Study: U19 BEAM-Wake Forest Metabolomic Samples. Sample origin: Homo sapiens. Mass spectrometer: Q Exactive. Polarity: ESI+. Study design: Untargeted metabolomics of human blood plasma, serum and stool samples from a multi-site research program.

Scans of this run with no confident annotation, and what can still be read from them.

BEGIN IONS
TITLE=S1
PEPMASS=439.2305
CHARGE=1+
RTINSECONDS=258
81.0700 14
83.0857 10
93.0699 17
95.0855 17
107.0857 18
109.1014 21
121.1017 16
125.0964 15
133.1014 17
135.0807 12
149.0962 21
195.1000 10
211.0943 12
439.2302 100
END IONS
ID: Tentative composition C21H36NaO8+.
Peaks:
  81.0700 C6H9+
  83.0857 C6H11+
  93.0699 C7H9+
  95.0855 C7H11+
  107.0857 C8H11+
  109.1014 C8H13+
  121.1017 C9H13+
  125.0964 C8H13O+
  133.1014 C10H13+
  135.0807 C9H11O+
  149.0962 C10H13O+
  195.1000 C9H16NaO3+
  211.0943 C9H16NaO4+
  439.2302 precursor

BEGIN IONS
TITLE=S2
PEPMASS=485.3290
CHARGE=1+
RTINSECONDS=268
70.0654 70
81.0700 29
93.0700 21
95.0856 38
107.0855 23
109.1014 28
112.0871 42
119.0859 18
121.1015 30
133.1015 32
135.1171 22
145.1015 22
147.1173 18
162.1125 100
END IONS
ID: Low-mass fragments fit 162.1125 C7H16NO3+, 147.1173 C11H15+, 145.1015 C11H13+, 135.1171 C10H15+, 133.1015 C10H13+, 121.1015 C9H13+, 119.0859 C9H11+, 112.0871 C5H10N3+, 109.1014 C8H13+, 107.0855 C8H11+, 95.0856 C7H11+, 93.0700 C7H9+, 81.0700 C6H9+, 70.0654 C4H8N+. No formula scored well. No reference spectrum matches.

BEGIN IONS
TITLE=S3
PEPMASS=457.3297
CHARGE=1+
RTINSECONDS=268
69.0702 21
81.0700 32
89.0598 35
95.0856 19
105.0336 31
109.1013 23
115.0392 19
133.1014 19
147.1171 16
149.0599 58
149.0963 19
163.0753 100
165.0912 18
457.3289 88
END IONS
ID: Low-mass fragments fit 149.0963 C10H13O+, 147.1171 C11H15+, 133.1014 C10H13+, 115.0392 C5H7O3+, 109.1013 C8H13+, 95.0856 C7H11+, 89.0598 C4H9O2+, 81.0700 C6H9+, 69.0702 C5H9+. No formula scored well. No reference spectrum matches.

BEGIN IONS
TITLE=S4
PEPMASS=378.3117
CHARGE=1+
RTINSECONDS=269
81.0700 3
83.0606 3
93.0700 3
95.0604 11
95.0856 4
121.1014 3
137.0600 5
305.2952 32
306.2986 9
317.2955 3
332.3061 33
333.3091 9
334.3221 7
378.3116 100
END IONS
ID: C22H40N3O2+; most likely C22H39N3O2 as [M+H]+. No structure assigned.
Peaks:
  81.0700 C6H9+
  83.0606 C4H7N2+
  93.0700 C7H9+
  95.0604 C5H7N2+
  95.0856 C7H11+
  121.1014 C9H13+
  137.0600 C8H9O2+
  305.2952 C20H37N2+ loss of C2H3NO2
  317.2955 C21H37N2+ loss of CH3NO2
  332.3061 C21H38N3+ loss of CH2O2
  334.3221 C21H40N3+ loss of CO2
  378.3116 precursor

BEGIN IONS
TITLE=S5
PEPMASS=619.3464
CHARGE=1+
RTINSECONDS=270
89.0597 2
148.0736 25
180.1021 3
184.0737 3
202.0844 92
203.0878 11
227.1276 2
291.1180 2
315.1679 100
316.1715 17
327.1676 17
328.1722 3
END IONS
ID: Likely Stercobilinogen, CCC1C(=O)NC(Cc2[nH]c(Cc3[nH]c(CC4NC(=O)C(C)C4CC)c(C)c3CCC(=O)O)c(CCC(=O)O)c2C)C1C (C33H48N4O6, [M+Na]+).
Chance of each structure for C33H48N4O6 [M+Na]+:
  Stercobilinogen, CCC1C(=O)NC(Cc2[nH]c(Cc3[nH]c(CC4NC(=O)C(C)C4CC)c(C)c3CCC(=O)O)c(CCC(=O)O)c2C)C1C (77%)
  something else (23%)
Peaks:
  148.0736 C7H11NNaO+
  202.0844 C10H13NNaO2+
  315.1679 C16H24N2NaO3+

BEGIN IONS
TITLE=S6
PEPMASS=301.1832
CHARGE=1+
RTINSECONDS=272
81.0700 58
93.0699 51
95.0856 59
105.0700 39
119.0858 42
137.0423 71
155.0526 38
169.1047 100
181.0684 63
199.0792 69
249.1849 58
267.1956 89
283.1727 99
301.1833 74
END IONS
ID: Neutral losses: H2O to 283.1727, H2S to 267.1956. Low-mass fragments fit 95.0856 C7H11+, 93.0699 C7H9+, 81.0700 C6H9+. No formula scored well. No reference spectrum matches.

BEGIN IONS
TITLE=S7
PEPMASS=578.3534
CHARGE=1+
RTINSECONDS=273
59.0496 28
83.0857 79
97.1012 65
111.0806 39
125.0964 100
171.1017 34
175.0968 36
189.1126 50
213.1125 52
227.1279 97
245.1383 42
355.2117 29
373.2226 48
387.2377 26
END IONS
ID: Tentative composition C28H52NO11+.
Peaks:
  59.0496 C3H7O+
  83.0857 C6H11+
  97.1012 C7H13+
  111.0806 C7H11O+
  125.0964 C8H13O+
  171.1017 C9H15O3+
  175.0968 C8H15O4+
  189.1126 C9H17O4+
  213.1125 C11H17O4+
  227.1279 C12H19O4+
  245.1383 C12H21O5+
  355.2117 C19H31O6+
  373.2226 C19H33O7+
  387.2377 C20H35O7+

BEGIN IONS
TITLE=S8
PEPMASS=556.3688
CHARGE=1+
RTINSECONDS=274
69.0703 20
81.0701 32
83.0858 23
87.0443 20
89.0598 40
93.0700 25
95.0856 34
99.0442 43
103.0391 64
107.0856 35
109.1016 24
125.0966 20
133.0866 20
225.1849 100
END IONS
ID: Ranked ion formulas (unconfirmed): C26H54NO11+ (score 0.65, explains 100%). The first would be C26H50O11 as [M+NH4]+. Under C26H54NO11+: fragment formulas: 225.1849 C14H25O2+, 133.0866 C6H13O3+, 125.0966 C8H13O+, 109.1016 C8H13+, 107.0856 C8H11+, 103.0391 C4H7O3+, 99.0442 C5H7O2+, 95.0856 C7H11+, 93.0700 C7H9+, 89.0598 C4H9O2+, 87.0443 C4H7O2+, 83.0858 C6H11+, 81.0701 C6H9+, 69.0703 C5H9+. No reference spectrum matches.
